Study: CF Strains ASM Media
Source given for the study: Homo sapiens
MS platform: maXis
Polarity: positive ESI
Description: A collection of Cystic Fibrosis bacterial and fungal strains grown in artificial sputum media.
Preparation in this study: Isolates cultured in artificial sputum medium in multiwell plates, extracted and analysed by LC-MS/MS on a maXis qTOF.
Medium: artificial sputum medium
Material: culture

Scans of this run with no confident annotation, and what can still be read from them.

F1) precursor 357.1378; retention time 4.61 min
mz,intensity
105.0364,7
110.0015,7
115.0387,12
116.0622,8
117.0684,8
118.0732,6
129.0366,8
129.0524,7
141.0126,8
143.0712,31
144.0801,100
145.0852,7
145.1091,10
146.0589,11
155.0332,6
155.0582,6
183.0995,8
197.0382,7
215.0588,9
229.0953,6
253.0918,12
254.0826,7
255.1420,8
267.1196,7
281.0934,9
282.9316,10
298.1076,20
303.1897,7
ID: Tentative composition C18H21N4O2S+.
Candidates for C18H20N4O2S [M+H]+, with the chance of each: bacillamide C, CC(=O)NC(C)c1nc(C(=O)NCCc2c[nH]c3ccccc23)cs1, p=0.37; other, p=0.63
Annotated peaks: 105.0364 = C4H9OS+; 129.0366 = C6H9OS+; 141.0126 = C5H5N2OS+; 144.0801 = C10H10N+; 145.1091 = C5H13N4O+; 229.0953 = C13H13N2O2+

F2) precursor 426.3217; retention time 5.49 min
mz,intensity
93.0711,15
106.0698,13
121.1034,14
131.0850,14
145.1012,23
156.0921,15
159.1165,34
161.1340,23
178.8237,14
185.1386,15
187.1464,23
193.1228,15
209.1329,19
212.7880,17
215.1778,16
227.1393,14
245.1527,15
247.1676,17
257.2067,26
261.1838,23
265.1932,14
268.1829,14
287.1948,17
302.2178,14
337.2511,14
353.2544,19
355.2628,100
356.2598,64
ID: Ion formula C24H44NO5+; adduct and structure open.

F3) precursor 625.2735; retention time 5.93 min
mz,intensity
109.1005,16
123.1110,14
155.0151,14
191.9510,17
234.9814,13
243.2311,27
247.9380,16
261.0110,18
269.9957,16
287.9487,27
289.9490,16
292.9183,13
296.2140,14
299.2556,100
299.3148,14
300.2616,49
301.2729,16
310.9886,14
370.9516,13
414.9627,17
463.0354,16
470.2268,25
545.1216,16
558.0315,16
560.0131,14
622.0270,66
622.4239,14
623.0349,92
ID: Tentative composition C24H51O14P2+. This scan alone may not settle the call. Some main peaks are unassigned, so the spectrum may be mixed.

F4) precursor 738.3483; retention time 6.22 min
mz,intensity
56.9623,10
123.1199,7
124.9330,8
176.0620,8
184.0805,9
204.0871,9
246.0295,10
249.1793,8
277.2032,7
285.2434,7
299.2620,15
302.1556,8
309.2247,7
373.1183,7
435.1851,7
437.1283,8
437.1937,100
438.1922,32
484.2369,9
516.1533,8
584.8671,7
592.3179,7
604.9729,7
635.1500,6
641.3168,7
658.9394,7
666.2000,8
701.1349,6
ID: Ranked ion formulas (unconfirmed): C40H52NO12+, score 0.10. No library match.

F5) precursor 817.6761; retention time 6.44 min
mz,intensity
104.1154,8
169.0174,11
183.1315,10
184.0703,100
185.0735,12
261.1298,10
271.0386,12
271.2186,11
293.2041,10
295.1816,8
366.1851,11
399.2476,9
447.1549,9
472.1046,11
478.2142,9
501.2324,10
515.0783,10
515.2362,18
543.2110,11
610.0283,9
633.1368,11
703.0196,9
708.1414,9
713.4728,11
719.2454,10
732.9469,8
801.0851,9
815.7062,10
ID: Tentative composition C46H94N2O7P+. This scan alone may not settle the call.

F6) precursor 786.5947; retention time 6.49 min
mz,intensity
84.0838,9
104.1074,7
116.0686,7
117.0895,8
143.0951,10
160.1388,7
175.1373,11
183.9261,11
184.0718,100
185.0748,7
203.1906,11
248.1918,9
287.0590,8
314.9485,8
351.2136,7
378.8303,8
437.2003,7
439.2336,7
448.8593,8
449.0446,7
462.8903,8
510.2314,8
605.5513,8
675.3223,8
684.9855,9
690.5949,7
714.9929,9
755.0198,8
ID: Tentative composition C44H85NO8P+. This scan alone may not settle the call.
Annotated peaks: 104.1074 = C5H14NO+; 184.0718 = C5H15NO4P+; 351.2136 = C27H27+; 605.5513 = C39H73O4+; 690.5949 = C43H81NO3P+

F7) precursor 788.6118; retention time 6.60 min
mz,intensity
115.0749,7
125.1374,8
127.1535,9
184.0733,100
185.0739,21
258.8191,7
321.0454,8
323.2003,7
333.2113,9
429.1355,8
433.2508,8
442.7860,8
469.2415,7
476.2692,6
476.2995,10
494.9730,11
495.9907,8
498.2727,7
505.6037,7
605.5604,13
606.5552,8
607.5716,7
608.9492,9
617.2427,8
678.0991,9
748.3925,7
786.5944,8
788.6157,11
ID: Tentatively the lipid PC 36:1 (C44H86NO8P, [M+H]+).
Annotated peaks: 115.0749 = C6H11O2+; 184.0733 = C5H15NO4P+; 605.5604 = C36H78O4P+; 606.5552 = C35H77NO4P+; 788.6157 = precursor

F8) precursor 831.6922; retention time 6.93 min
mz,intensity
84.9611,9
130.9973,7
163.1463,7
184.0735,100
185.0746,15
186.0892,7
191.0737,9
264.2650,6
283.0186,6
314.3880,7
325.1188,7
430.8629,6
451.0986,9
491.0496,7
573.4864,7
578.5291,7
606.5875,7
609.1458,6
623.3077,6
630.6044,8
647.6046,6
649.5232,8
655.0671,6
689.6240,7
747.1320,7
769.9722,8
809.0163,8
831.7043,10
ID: Tentative composition C47H96N2O7P+.
Annotated peaks: 184.0735 = C5H15NO4P+; 186.0892 = C5H17NO4P+; 578.5291 = C33H73NO4P+; 647.6046 = C41H79N2O3+; 649.5232 = C35H74N2O6P+; 831.7043 = precursor

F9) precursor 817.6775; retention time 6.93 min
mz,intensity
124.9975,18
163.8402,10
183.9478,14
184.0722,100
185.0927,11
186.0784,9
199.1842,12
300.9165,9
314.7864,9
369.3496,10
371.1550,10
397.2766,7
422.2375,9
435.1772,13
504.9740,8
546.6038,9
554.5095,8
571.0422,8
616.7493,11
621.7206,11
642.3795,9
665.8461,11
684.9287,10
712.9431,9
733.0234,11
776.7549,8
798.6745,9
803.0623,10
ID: Tentatively the lipid PC O-38:2 (C46H90NO7P, [M+NH4]+). This scan alone may not settle the call.
Annotated peaks: 124.9975 = C4HN2O3+; 184.0722 = C5H15NO4P+

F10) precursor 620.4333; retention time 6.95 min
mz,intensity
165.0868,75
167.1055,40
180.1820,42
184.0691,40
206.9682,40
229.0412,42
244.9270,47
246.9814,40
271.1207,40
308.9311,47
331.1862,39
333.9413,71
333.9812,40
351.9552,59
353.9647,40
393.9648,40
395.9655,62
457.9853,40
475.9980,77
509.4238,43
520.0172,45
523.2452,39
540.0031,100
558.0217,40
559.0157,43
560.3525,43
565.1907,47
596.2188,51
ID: Tentative composition C32H62NO10+. This scan alone may not settle the call. Some main peaks are unassigned, so the spectrum may be mixed.

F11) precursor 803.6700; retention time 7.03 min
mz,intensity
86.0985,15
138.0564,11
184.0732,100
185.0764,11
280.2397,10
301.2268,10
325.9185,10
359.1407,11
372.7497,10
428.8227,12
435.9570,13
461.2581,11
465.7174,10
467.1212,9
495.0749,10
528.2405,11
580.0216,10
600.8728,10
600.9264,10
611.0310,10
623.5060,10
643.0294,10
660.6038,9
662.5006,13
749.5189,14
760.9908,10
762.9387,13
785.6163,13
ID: Tentative composition C45H92N2O7P+. This scan alone may not settle the call.

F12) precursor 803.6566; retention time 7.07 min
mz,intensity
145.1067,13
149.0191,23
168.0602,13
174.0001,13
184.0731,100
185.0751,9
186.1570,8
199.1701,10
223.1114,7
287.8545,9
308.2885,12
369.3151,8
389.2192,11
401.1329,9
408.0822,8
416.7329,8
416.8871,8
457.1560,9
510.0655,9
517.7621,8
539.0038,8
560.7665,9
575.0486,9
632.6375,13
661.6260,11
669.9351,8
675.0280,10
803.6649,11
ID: Tentative composition C45H92N2O7P+. This scan alone may not settle the call.
Annotated peaks: 184.0731 = C5H15NO4P+; 199.1701 = C12H23O2+; 369.3151 = C26H41O+; 632.6375 = C42H82NO2+; 803.6649 = precursor

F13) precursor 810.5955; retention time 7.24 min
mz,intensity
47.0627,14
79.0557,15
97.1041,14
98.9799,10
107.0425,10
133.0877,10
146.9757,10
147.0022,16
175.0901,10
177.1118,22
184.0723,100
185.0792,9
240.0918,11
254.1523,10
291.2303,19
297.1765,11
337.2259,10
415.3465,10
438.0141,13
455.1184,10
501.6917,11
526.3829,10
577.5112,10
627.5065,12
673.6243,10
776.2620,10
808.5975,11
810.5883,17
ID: Tentatively the lipid PC 38:4 (C46H84NO8P, [M+H]+). This scan alone may not settle the call.
Annotated peaks: 184.0723 = C5H15NO4P+; 291.2303 = C19H31O2+; 526.3829 = C26H57NO7P+

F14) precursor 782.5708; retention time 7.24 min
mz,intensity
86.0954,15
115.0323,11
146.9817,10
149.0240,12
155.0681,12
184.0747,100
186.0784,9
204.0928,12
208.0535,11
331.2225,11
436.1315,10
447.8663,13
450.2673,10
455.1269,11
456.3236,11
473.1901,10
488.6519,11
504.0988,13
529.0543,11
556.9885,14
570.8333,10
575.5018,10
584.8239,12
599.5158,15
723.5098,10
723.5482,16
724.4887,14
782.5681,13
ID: Tentative composition C44H81NO8P+.
Annotated peaks: 86.0954 = C5H12N+; 149.0240 = C8H5O3+; 456.3236 = C25H47NO4P+; 575.5018 = C37H67O4+; 724.4887 = C40H71NO8P+; 782.5681 = precursor

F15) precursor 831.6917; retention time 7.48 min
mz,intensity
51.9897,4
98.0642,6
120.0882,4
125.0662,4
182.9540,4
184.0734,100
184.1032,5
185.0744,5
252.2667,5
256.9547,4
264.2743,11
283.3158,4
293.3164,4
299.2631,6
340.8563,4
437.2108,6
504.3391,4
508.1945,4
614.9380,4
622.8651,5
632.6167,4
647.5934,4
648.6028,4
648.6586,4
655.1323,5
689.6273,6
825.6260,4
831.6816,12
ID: Tentatively the lipid SM 42:1;O3 (C47H95N2O7P, [M+H]+).
Annotated peaks: 184.0734 = C5H15NO4P+; 252.2667 = C17H34N+; 632.6167 = C45H78N+

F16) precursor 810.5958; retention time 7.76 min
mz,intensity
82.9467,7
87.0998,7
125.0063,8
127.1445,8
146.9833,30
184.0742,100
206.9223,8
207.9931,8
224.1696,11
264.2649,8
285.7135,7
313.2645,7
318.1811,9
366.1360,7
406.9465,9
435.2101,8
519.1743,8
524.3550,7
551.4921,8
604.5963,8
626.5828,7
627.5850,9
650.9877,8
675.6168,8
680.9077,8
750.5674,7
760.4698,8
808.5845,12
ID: Tentatively the lipid PC 38:4 (C46H84NO8P, [M+H]+).
Annotated peaks: 146.9833 = C4H4O4P+; 318.1811 = C15H29NO4P+; 627.5850 = C39H80O3P+

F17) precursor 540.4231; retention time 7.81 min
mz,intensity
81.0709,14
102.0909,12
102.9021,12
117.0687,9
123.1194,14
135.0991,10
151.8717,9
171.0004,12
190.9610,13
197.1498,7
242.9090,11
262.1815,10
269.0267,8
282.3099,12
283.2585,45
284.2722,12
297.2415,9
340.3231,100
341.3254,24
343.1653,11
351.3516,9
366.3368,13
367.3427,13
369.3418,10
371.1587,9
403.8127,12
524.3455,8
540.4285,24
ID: Tentative composition C31H58NO6+. This scan alone may not settle the call.

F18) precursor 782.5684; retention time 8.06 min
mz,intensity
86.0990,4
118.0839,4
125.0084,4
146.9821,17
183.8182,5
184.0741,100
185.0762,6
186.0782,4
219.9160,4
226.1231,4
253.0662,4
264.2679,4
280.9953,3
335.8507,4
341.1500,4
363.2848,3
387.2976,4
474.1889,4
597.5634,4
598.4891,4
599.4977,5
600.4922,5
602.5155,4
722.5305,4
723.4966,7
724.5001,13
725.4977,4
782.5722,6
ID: Likely formula C44H80NO8P ([M+H]+, ion C44H81NO8P+). Likely class: Glycerophospholipids.
Annotated peaks: 184.0741 = C5H15NO4P+; 226.1231 = C15H16NO+; 264.2679 = C18H34N+; 341.1500 = C17H26O5P+; 597.5634 = C41H73O2+; 723.4966 = C41H72O8P+; 782.5722 = precursor

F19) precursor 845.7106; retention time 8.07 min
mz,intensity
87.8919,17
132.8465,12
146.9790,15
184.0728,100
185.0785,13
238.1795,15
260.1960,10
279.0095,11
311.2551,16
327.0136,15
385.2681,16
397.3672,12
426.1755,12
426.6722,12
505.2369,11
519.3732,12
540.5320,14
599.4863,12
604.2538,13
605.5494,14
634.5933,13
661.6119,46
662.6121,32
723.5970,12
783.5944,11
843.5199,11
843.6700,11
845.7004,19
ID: Tentatively the lipid PC O-40:2 (C48H94NO7P, [M+NH4]+).
